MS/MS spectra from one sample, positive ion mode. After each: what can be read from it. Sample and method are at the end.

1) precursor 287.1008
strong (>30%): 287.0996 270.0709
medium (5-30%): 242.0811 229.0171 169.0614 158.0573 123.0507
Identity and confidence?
Mass differences fit C5H7NO3 to 158.0573. Fragment formulas: 270.0709 C13H13NNaO4+, 158.0573 C8H9NNaO+, 123.0507 C4H8N2NaO+. C13H16N2NaO4+; most likely C13H16N2O4 as [M+Na]+. No structure assigned. Observed at 2.2 min.
Structure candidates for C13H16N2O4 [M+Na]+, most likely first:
  Phenylacetylglutamine, NC(=O)CCC(NC(=O)Cc1ccccc1)C(=O)O, p=37%
  not listed, p=63%

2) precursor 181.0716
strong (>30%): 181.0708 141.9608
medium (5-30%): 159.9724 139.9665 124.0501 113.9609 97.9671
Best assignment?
Composition C7H9N4O2+; not identified further. A better scan would help confirm this. Observed at 1.6 min.

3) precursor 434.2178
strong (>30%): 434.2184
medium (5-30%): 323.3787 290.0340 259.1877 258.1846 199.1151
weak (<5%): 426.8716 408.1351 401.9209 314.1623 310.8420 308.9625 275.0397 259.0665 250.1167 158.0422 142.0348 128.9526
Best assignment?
Mass differences fit C6H8O6 to 258.1846. Fragment formulas: 258.1846 C17H24NO+, 142.0348 C2H8NO6+. Likely dextrorphan O-glucuronide, CN1CCC23CCCCC2C1Cc1ccc(OC2OC(C(=O)O)C(O)C(O)C2O)cc13 or a close isomer (C23H31NO7, [M+H]+). Observed at 2.2 min.
Structure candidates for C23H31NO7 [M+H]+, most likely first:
  dextrorphan O-glucuronide, CN1CCC23CCCCC2C1Cc1ccc(OC2OC(C(=O)O)C(O)C(O)C2O)cc13, p=70%
  not listed, p=30%

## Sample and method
Source: Homo sapiens
MS platform: maXis
Title: DrugMetabolism
Accession: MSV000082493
